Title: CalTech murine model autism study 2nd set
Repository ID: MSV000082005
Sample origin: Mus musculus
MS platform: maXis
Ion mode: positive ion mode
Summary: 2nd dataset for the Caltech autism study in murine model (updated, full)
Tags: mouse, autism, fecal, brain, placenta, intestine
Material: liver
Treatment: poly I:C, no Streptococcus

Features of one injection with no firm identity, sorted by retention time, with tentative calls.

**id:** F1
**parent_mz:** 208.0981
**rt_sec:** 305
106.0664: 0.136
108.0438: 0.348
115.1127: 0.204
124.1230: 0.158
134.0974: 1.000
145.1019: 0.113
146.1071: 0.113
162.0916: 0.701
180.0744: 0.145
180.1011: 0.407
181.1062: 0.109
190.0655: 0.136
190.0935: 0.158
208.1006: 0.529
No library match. Formula: undetermined. Losses from the precursor: CH2O2 to 162.0916, C2H2O3 to 134.0974. By mass alone: 145.1019 C11H13+, 134.0974 C9H12N+.

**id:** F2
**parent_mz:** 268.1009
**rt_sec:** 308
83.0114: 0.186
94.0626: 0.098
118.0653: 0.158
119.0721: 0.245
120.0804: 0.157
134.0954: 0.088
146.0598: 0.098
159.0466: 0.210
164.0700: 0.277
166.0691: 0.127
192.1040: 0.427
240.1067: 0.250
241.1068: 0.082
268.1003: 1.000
Best ion formula, uncertain: C13H18NO3S+.

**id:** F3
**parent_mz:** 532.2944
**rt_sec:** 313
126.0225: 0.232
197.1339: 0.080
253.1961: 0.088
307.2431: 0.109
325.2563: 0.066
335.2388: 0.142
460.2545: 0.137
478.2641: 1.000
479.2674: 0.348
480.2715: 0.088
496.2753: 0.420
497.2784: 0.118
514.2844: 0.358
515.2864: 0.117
[M+H]+ of C26H45NO8S; a weak lead is CC(CC(O)C(=O)NCCS(=O)(=O)O)C1CCC2C3C(O)CC4CC(O)CCC4(C)C3CC(O)C12C or something close to it. Estimated probability 0.51.
Annotated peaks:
  514.2844 C26H44NO7S+ (H2O lost)
  496.2753 C26H42NO6S+ (2 H2O lost)
  478.2641 C26H40NO5S+ (3 H2O lost)
  460.2545 C26H38NO4S+ (H8O4 lost)
  335.2388 C24H31O+
  325.2563 C20H37OS+
  307.2431 C23H31+
  253.1961 C19H25+
  197.1339 C15H17+
  126.0225 C2H8NO3S+
Ranked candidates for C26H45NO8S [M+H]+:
  CC(CC(O)C(=O)NCCS(=O)(=O)O)C1CCC2C3C(O)CC4CC(O)CCC4(C)C3CC(O)C12C: 0.20
  CC(CC(O)C(=O)NCCS(=O)(=O)O)C1CC(O)C2C3C(O)CC4CC(O)CCC4(C)C3CCC12C: 0.03
  none of these: 0.77
